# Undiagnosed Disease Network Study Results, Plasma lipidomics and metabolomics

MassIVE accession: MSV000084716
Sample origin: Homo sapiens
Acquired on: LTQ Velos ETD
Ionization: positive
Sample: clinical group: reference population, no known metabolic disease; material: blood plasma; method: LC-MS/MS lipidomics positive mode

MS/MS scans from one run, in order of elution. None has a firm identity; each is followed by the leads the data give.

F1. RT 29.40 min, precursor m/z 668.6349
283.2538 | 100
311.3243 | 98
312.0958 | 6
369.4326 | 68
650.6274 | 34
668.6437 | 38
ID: Ion formula C45H82NO2+; adduct and structure open. This scan alone may not settle the call. Some main peaks are unassigned, so the spectrum may be mixed.

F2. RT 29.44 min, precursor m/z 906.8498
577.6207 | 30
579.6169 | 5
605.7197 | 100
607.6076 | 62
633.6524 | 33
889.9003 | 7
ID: Ion formula probably C57H112NO6+.

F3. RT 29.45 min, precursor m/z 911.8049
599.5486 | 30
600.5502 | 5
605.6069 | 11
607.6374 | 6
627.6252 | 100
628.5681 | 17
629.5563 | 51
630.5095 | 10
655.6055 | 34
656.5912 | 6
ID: Ion formula C57H108NaO6+; adduct and structure open. This scan alone may not settle the call.

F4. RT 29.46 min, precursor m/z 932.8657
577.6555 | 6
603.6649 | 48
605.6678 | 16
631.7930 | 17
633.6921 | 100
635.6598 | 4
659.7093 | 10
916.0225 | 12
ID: Likely formula C59H110O6 ([M+NH4]+, ion C59H114NO6+). Estimated probability 0.76.
Fragment ions: 633.6921 C44H89O+; 659.7093 C46H91O+

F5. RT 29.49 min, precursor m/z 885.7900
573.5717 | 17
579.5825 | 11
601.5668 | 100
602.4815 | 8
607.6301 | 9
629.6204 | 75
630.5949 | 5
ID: Ion formula C55H106NaO6+; adduct and structure open. This scan alone may not settle the call.

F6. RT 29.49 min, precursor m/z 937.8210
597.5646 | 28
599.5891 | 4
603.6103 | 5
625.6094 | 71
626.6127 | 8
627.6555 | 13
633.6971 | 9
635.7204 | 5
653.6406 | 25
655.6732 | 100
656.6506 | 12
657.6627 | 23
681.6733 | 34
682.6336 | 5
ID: Ion formula C59H110NaO6+; adduct and structure open. This scan alone may not settle the call.

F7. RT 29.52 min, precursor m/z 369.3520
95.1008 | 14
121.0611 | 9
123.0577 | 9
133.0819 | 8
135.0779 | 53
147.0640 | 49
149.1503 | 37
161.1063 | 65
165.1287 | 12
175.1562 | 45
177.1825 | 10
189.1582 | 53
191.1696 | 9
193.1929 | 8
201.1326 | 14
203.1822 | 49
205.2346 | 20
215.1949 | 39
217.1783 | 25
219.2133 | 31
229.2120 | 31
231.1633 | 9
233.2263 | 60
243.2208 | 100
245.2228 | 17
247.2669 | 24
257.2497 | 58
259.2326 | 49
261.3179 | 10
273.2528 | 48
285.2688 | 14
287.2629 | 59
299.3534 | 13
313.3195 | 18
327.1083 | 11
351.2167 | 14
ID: Ion formula probably C27H45+. This scan alone may not settle the call. Some main peaks are unassigned, so the spectrum may be mixed.

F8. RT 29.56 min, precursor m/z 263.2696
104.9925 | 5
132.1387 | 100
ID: Ion formula probably C14H35N2O2+. Estimated probability 0.74.
Fragment ions: 132.1387 C7H18NO+

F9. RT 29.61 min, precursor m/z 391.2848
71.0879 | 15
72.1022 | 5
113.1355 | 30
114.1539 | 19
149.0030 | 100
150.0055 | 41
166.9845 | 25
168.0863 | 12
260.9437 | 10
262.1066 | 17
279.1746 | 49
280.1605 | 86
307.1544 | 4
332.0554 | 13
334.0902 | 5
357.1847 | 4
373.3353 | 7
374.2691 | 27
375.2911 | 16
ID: Ion formula probably C24H39O4+. Some main peaks are unassigned, so the spectrum may be mixed.

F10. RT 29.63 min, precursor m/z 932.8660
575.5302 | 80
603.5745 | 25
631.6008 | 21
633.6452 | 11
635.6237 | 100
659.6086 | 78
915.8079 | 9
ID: Ion formula probably C59H114NO6+. Estimated probability 0.89.
Fragment ions: 575.5302 C37H69NO3+•; 603.5745 C40H75O3+; 631.6008 C42H79O3+

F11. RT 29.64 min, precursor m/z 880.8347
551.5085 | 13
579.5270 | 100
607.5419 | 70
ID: Ion formula C55H110NO6+; adduct and structure open. This scan alone may not settle the call.

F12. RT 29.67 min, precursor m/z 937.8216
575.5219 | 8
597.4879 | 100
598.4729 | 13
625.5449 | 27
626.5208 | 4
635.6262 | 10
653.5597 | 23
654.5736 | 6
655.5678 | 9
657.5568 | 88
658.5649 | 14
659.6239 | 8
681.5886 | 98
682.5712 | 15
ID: Ion formula probably C59H110NaO6+. This ion alone may not settle the call.

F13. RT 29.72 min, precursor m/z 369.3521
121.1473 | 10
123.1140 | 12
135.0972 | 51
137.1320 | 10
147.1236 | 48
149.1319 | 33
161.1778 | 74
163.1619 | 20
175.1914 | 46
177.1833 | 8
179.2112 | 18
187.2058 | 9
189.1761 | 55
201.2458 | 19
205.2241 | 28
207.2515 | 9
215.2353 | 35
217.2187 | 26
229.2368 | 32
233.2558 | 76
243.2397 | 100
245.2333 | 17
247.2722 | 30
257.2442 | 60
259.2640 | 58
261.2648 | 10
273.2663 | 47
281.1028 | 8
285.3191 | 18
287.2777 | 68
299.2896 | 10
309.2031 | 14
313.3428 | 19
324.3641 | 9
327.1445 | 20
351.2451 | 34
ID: Ion formula C27H45+; adduct and structure open. This scan alone may not settle the call. Some main peaks are unassigned, so the spectrum may be mixed.

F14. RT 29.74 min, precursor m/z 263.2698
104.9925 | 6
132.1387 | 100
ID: Ion formula probably C14H35N2O2+. Estimated probability 0.74.
Fragment ions: 132.1387 C7H18NO+

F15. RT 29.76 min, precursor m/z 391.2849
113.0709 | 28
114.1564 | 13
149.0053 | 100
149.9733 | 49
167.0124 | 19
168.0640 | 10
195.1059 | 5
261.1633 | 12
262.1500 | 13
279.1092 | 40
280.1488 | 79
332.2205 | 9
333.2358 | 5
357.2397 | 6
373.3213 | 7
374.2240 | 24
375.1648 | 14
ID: Ion formula probably C24H39O4+. This scan alone may not settle the call. Some main peaks are unassigned, so the spectrum may be mixed.

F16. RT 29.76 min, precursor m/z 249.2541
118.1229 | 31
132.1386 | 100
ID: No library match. No confident formula. Low-mass fragments fit 132.1386 C7H18NO+, 118.1229 C6H16NO+.
